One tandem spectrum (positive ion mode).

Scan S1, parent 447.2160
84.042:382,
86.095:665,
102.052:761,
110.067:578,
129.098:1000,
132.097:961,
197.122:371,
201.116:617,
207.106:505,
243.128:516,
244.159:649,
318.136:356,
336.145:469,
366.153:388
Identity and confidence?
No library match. No formula scored well. Small ions: 86.095 C5H12N+. Often a marker: 86.095 (leucine or isoleucine immonium); isomers are possible. Retention time: 2.3 min.

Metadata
Organism: Mus musculus
Instrument: impact
Method: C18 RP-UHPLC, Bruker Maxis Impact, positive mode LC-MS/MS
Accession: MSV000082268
